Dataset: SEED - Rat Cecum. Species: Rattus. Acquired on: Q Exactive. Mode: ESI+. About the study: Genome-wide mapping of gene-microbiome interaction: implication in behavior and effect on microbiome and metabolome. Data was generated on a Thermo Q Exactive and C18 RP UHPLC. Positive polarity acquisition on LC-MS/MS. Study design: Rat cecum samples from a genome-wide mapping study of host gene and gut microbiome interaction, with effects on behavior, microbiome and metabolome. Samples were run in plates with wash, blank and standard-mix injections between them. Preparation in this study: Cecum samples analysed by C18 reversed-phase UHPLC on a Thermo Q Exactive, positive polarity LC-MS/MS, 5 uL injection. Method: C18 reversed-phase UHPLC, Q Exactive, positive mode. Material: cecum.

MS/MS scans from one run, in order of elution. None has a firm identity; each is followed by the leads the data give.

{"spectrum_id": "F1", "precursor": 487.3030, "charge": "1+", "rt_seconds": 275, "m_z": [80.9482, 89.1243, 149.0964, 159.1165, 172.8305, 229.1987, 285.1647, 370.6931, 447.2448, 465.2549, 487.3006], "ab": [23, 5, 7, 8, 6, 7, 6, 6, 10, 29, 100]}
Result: Low-mass fragments fit 159.1165 C12H15+, 149.0964 C10H13O+. Formula: undetermined. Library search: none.

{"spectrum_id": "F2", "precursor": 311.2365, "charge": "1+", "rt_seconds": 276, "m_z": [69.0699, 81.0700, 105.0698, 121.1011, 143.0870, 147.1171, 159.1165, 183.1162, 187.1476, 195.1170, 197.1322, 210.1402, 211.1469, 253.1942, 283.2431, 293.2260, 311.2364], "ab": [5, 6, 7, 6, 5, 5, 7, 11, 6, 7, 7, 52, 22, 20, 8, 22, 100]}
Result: The ion is C22H31O+. This scan alone may not settle the call. Confidence 0.95.
Peak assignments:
m/z 69.0699 C5H9+
m/z 81.0700 C6H9+
m/z 105.0698 C8H9+
m/z 121.1011 C9H13+
m/z 147.1171 C11H15+
m/z 159.1165 C12H15+
m/z 183.1162 C14H15+
m/z 187.1476 C14H19+
m/z 195.1170 C15H15+
m/z 197.1322 C15H17+
m/z 210.1402 C16H18+•
m/z 253.1942 C19H25+ loss of C3H6O
m/z 293.2260 C22H29+ loss of H2O
m/z 311.2364 C22H31O+ precursor
Candidates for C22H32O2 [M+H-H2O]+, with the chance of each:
CC12CCC(O)CC1CCC1C2CCC23CC=CC(=O)C2CCC13 (0.28)
CC12CCC(O)CC1CCC1C2CCC23C=CC(=O)CC2CCC13 (0.22)
CC12CCC(O)CC1CCC1C2CCC23C(=O)C=CCC2CCC13 (0.10)
none of these (0.40)

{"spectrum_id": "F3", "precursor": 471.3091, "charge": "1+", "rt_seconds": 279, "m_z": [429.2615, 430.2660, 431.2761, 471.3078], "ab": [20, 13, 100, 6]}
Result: Ion formula probably C29H43O5+. This ion alone may not settle the call.

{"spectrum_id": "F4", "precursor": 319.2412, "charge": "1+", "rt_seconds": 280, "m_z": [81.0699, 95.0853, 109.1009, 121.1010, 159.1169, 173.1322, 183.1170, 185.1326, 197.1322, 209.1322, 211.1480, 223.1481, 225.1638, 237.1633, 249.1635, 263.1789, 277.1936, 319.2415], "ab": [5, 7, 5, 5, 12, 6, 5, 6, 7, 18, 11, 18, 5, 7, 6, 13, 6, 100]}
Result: Ion formula probably C24H31+. Confidence 0.77.
Peak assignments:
m/z 81.0699 C6H9+
m/z 95.0853 C7H11+
m/z 109.1009 C8H13+
m/z 121.1010 C9H13+
m/z 159.1169 C12H15+
m/z 173.1322 C13H17+
m/z 183.1170 C14H15+
m/z 185.1326 C14H17+
m/z 197.1322 C15H17+
m/z 209.1322 C16H17+
m/z 211.1480 C16H19+
m/z 223.1481 C17H19+ loss of C7H12
m/z 225.1638 C17H21+ loss of C7H10
m/z 237.1633 C18H21+ loss of C6H10
m/z 249.1635 C19H21+ loss of C5H10
m/z 263.1789 C20H23+ loss of C4H8
m/z 319.2415 C24H31+ precursor

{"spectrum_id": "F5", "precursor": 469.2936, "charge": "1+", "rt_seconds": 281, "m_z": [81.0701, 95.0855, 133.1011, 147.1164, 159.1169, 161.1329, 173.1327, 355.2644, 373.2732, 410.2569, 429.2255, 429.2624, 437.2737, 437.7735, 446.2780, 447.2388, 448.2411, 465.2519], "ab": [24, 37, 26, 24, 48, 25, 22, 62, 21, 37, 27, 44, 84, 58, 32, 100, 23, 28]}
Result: Low-mass fragments fit 173.1327 C13H17+, 161.1329 C12H17+, 159.1169 C12H15+, 147.1164 C11H15+, 133.1011 C10H13+, 95.0855 C7H11+, 81.0701 C6H9+. Formula: undetermined. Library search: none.

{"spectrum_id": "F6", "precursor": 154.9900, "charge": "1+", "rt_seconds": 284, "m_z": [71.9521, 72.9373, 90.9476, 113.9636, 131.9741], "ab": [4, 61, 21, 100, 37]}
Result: Reads as inorganic or metal-containing ion. Confidence 0.80.

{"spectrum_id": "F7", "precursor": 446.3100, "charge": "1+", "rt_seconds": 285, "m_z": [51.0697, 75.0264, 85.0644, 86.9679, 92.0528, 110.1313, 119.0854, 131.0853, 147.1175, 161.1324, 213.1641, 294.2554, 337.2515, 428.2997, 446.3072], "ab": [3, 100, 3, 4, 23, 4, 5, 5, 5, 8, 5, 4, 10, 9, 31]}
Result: Ion formula probably C27H44NO2S+. Confidence 0.51.
Peak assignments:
m/z 75.0264 C3H7S+
m/z 92.0528 C3H10NS+
m/z 119.0854 C9H11+
m/z 131.0853 C10H11+
m/z 147.1175 C11H15+
m/z 161.1324 C12H17+
m/z 213.1641 C16H21+
m/z 337.2515 C24H33O+
m/z 428.2997 C27H42NOS+ loss of H2O
m/z 446.3072 C27H44NO2S+ precursor
Candidates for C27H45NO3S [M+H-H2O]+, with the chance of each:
CSCCNC(=O)CCC(C)C1CCC2C3C(=O)CC4CC(O)CCC4(C)C3CCC12C (in silico) (0.14)
none of these (0.86)

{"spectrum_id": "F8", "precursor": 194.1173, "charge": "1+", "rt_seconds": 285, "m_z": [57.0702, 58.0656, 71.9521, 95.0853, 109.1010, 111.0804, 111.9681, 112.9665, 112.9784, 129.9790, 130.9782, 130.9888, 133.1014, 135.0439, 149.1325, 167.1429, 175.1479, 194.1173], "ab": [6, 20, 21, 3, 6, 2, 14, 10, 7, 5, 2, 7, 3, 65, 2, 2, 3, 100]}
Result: Ion C11H16NO2+, likely [M]+ of C11H16NO2; structure open. Confidence 0.79.
Peak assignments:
m/z 57.0702 C4H9+
m/z 58.0656 C3H8N+
m/z 95.0853 C7H11+ loss of C4H5NO2
m/z 109.1010 C8H13+ loss of C3H3NO2
m/z 133.1014 C10H13+ loss of CH3NO2
m/z 135.0439 C8H7O2+ loss of C3H9N
m/z 194.1173 C11H16NO2+ precursor
Candidates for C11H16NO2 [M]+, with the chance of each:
(4-carboxyphenyl)methyl-trimethylazanium, C[N+](C)(C)Cc1ccc(C(=O)O)cc1 (0.48)
(3-carboxyphenyl)methyl-trimethylazanium, C[N+](C)(C)Cc1cccc(C(=O)O)c1 (0.03)
none of these (0.49)

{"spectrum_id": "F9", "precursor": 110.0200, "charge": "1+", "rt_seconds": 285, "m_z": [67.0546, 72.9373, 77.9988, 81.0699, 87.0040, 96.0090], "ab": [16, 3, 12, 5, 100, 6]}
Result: Reads as magnesium adduct ion (MgC2H4N3O+). This scan alone may not settle the call. Confidence 0.90.

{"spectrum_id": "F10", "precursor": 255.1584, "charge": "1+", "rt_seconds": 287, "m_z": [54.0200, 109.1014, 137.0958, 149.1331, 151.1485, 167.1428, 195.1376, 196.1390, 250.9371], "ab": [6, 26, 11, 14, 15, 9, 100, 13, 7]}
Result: Ion C14H23O4+, likely [M+H]+ of C14H22O4; structure open. Confidence 0.87.
Peak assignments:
m/z 109.1014 C8H13+
m/z 137.0958 C9H13O+
m/z 149.1331 C11H17+
m/z 151.1485 C11H19+
m/z 167.1428 C11H19O+ loss of C3H4O3
m/z 195.1376 C12H19O2+ loss of C2H4O2

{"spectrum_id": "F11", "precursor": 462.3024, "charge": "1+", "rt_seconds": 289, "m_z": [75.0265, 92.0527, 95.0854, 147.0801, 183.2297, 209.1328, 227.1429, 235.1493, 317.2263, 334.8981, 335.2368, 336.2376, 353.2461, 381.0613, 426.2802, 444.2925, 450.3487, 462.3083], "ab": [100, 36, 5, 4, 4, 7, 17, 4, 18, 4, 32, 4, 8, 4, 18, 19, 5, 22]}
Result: Tentatively CSCCNC(=O)CCC(C)C1CCC2C3C(=O)CC4CC(O)CCC4(C)C3CC(O)C12C (C27H45NO4S, [M+H-H2O]+). Confidence 0.57.
Peak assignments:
m/z 75.0265 C3H7S+
m/z 92.0527 C3H10NS+
m/z 95.0854 C7H11+
m/z 147.0801 C10H11O+
m/z 209.1328 C16H17+
m/z 227.1429 C16H19O+
m/z 317.2263 C24H29+
m/z 335.2368 C24H31O+
m/z 353.2461 C24H33O2+
m/z 444.2925 C27H42NO2S+ loss of H2O
m/z 462.3083 C27H44NO3S+ precursor
Candidates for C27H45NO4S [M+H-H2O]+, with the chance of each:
CSCCNC(=O)CCC(C)C1CCC2C3C(=O)CC4CC(O)CCC4(C)C3CC(O)C12C (0.57)
none of these (0.43)

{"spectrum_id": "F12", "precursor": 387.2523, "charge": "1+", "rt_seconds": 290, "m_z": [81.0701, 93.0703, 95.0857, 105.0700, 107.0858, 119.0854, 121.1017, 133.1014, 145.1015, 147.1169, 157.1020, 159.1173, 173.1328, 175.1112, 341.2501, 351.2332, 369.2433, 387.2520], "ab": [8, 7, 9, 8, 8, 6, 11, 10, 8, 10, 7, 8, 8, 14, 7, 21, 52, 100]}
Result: Ion C24H35O4+, likely [M+H]+ of C24H34O4; structure open. Confidence 0.86.
Peak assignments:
m/z 81.0701 C6H9+
m/z 93.0703 C7H9+
m/z 95.0857 C7H11+
m/z 105.0700 C8H9+
m/z 107.0858 C8H11+
m/z 119.0854 C9H11+
m/z 121.1017 C9H13+
m/z 133.1014 C10H13+
m/z 145.1015 C11H13+
m/z 147.1169 C11H15+
m/z 157.1020 C12H13+
m/z 159.1173 C12H15+
m/z 173.1328 C13H17+
m/z 175.1112 C12H15O+
m/z 369.2433 C24H33O3+ loss of H2O
m/z 387.2520 C24H35O4+ precursor

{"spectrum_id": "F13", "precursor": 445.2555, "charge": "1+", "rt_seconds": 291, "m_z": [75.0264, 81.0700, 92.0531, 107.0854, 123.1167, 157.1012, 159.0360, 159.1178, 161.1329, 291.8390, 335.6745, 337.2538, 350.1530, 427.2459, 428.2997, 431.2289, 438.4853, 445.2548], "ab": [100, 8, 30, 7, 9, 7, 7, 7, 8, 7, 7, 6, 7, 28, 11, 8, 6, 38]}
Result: Ion formula probably C24H38NaO6+. This scan alone may not settle the call. Some main peaks are unassigned, so the spectrum may be mixed.

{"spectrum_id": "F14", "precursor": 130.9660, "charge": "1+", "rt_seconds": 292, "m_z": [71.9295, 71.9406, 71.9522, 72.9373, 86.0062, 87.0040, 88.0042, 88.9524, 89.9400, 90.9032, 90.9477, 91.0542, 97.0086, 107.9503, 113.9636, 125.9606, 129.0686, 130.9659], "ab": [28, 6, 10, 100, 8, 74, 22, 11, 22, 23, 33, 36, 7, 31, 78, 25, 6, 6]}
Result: Reads as inorganic or metal-containing ion. Confidence 0.80.

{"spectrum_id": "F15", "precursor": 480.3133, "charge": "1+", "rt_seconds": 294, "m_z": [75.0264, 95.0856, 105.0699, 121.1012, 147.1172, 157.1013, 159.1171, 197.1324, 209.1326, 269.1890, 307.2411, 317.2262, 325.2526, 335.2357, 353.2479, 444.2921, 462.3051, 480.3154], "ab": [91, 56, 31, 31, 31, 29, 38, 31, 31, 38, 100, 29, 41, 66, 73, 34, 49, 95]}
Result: Ion C27H46NO4S+, likely [M+H]+ of C27H45NO4S; structure open. Likely class: Steroids and steroid derivatives. Confidence 0.94.
Peak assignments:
m/z 75.0264 C3H7S+
m/z 95.0856 C7H11+
m/z 105.0699 C8H9+
m/z 121.1012 C9H13+
m/z 147.1172 C11H15+
m/z 157.1013 C12H13+
m/z 159.1171 C12H15+
m/z 197.1324 C15H17+
m/z 209.1326 C16H17+
m/z 269.1890 C19H25O+
m/z 317.2262 C24H29+
m/z 325.2526 C23H33O+
m/z 335.2357 C24H31O+
m/z 353.2479 C24H33O2+
m/z 444.2921 C27H42NO2S+ loss of 2 H2O
m/z 462.3051 C27H44NO3S+ loss of H2O
m/z 480.3154 C27H46NO4S+ precursor
Candidates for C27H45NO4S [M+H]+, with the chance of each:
CSCCNC(=O)C=CC(C)C1CCC2C3C(O)C(O)C4CC(O)CCC4(C)C3CCC12C (in silico) (0.11)
CSCCNC(=O)CC=C(C)C1CCC2C3C(O)CC4CC(O)CCC4(C)C3CC(O)C12C (in silico) (0.04)
none of these (0.85)

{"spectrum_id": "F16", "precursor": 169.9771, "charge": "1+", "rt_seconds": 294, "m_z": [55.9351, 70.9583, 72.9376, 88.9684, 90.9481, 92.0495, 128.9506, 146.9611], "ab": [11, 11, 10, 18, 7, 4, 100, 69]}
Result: Reads as inorganic or metal-containing ion. Confidence 0.80.

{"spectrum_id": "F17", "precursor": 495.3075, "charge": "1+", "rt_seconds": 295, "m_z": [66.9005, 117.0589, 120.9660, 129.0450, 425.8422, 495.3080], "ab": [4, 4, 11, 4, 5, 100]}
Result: The ion is C29H44NaO5+. This ion alone may not settle the call.

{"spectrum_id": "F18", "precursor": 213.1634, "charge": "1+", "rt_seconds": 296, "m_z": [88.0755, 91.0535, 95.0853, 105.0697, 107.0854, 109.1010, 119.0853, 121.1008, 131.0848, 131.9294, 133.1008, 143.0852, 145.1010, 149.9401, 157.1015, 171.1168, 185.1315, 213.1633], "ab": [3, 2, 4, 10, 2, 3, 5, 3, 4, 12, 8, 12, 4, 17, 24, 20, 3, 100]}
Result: Ion formula probably C16H21+. Confidence 0.64.
Peak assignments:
m/z 91.0535 C7H7+
m/z 95.0853 C7H11+
m/z 105.0697 C8H9+
m/z 107.0854 C8H11+
m/z 109.1010 C8H13+
m/z 119.0853 C9H11+ loss of C7H10
m/z 121.1008 C9H13+ loss of C7H8
m/z 131.0848 C10H11+ loss of C6H10
m/z 133.1008 C10H13+ loss of C6H8
m/z 143.0852 C11H11+ loss of C5H10
m/z 145.1010 C11H13+ loss of C5H8
m/z 157.1015 C12H13+ loss of C4H8
m/z 171.1168 C13H15+ loss of C3H6
m/z 185.1315 C14H17+ loss of C2H4
m/z 213.1633 C16H21+ precursor

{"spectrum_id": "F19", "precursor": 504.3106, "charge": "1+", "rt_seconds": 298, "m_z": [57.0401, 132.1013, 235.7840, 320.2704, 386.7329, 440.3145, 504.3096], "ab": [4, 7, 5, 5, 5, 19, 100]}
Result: Ion formula probably C27H47NNaO4S+. This scan alone may not settle the call. Confidence 0.69.
Peak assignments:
m/z 132.1013 C6H14NO2+
m/z 320.2704 C21H36O2+•
m/z 440.3145 C26H43NNaO3+ loss of CH4OS
m/z 504.3096 C27H47NNaO4S+ precursor

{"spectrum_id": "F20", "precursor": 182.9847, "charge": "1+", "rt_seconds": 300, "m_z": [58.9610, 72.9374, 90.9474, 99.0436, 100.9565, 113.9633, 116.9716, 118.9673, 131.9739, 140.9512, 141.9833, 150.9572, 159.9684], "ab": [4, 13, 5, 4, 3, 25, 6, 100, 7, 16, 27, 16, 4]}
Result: Reads as inorganic or metal-containing ion. Confidence 0.80.

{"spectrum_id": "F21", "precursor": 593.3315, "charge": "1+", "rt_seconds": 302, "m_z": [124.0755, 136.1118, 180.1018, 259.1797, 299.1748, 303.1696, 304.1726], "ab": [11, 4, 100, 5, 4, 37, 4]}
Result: Tentatively Urobilinogen, CCC1=C(C)C(Cc2[nH]c(Cc3[nH]c(CC4NC(=O)C(C)=C4CC)c(C)c3CCC(=O)O)c(CCC(=O)O)c2C)NC1=O (C33H44N4O6, [M+H]+). Likely class: Tetrapyrroles and derivatives. Confidence 0.61.
Peak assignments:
m/z 124.0755 C7H10NO+
m/z 180.1018 C10H14NO2+
m/z 259.1797 C16H23N2O+
m/z 303.1696 C17H23N2O3+
Candidates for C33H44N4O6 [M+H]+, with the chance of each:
Urobilinogen, CCC1=C(C)C(Cc2[nH]c(Cc3[nH]c(CC4NC(=O)C(C)=C4CC)c(C)c3CCC(=O)O)c(CCC(=O)O)c2C)NC1=O (0.61)
CCC1=C(C)C(Cc2[nH]c(Cc3[nH]c(CC4NC(=O)C(CC)=C4C)c(C)c3CCC(=O)O)c(CCC(=O)O)c2C)NC1=O (0.06)
none of these (0.33)

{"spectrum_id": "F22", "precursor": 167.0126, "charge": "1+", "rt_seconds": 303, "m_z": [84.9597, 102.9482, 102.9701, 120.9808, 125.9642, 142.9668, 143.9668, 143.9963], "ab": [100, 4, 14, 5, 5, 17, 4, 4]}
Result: Reads as inorganic or metal-containing ion. Confidence 0.80.

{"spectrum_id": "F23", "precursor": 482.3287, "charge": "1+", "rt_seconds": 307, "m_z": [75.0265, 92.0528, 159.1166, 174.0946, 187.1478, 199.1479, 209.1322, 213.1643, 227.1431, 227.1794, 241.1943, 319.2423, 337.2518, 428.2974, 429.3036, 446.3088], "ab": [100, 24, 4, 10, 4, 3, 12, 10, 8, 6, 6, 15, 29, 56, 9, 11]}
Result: Tentatively CSCCNC(=O)CCC(C)C1CCC2C3C(O)CC4CC(O)CCC4(C)C3CC(O)C12C (C27H47NO4S, [M+H]+). Confidence 0.52.
Peak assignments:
m/z 75.0265 C3H7S+
m/z 92.0528 C3H10NS+
m/z 174.0946 C8H16NOS+
m/z 209.1322 C16H17+
m/z 213.1643 C16H21+
m/z 227.1431 C16H19O+
m/z 227.1794 C17H23+
m/z 241.1943 C18H25+
m/z 319.2423 C24H31+
m/z 337.2518 C24H33O+
m/z 428.2974 C27H42NOS+ loss of 3 H2O
m/z 446.3088 C27H44NO2S+ loss of 2 H2O
Candidates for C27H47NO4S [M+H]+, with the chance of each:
CSCCNC(=O)CCC(C)C1CCC2C3C(O)CC4CC(O)CCC4(C)C3CC(O)C12C (0.52)
CSCCNC(=O)CCC(C)C1CCC2C3C(O)C(O)C4CC(O)CCC4(C)C3CCC12C (0.23)
none of these (0.25)

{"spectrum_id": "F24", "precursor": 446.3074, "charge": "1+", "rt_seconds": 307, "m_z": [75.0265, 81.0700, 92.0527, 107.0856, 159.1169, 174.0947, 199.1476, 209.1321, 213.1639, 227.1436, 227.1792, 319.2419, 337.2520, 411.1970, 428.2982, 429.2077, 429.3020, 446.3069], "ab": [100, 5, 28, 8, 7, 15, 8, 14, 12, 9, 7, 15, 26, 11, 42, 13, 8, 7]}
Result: Tentatively CSCCNC(=O)CCC(C)C1CCC2C3C(O)CC4CC(O)CCC4(C)C3CC(O)C12C (C27H47NO4S, [M+H-2H2O]+). Confidence 0.67.
Peak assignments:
m/z 75.0265 C3H7S+
m/z 81.0700 C6H9+
m/z 92.0527 C3H10NS+
m/z 107.0856 C8H11+
m/z 159.1169 C12H15+
m/z 174.0947 C8H16NOS+
m/z 199.1476 C15H19+
m/z 209.1321 C16H17+
m/z 213.1639 C16H21+
m/z 227.1436 C16H19O+
m/z 227.1792 C17H23+
m/z 319.2419 C24H31+
m/z 337.2520 C24H33O+
m/z 428.2982 C27H42NOS+ loss of H2O
m/z 446.3069 C27H44NO2S+ precursor
Candidates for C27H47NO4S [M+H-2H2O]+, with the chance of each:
CSCCNC(=O)CCC(C)C1CCC2C3C(O)CC4CC(O)CCC4(C)C3CC(O)C12C (0.67)
none of these (0.33)

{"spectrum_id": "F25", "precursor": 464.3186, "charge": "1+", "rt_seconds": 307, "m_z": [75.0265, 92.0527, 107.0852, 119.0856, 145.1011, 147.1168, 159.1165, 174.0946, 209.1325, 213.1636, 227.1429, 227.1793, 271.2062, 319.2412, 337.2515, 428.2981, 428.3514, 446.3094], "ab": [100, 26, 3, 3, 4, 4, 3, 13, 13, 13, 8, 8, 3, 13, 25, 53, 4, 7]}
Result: Tentatively CSCCNC(=O)CCC(C)C1CCC2C3C(O)CC4CC(O)CCC4(C)C3CC(O)C12C (C27H47NO4S, [M+H-H2O]+). Likely class: Steroids and steroid derivatives. Confidence 0.56.
Peak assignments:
m/z 75.0265 C3H7S+
m/z 92.0527 C3H10NS+
m/z 147.1168 C11H15+
m/z 174.0946 C8H16NOS+
m/z 209.1325 C16H17+
m/z 213.1636 C16H21+
m/z 227.1429 C16H19O+
m/z 227.1793 C17H23+
m/z 319.2412 C24H31+
m/z 337.2515 C24H33O+
m/z 428.2981 C27H42NOS+ loss of 2 H2O
m/z 446.3094 C27H44NO2S+ loss of H2O
Candidates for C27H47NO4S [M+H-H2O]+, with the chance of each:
CSCCNC(=O)CCC(C)C1CCC2C3C(O)CC4CC(O)CCC4(C)C3CC(O)C12C (0.56)
CSCCNC(=O)CCC(C)C1CCC2C3C(O)C(O)C4CC(O)CCC4(C)C3CCC12C (0.09)
none of these (0.35)
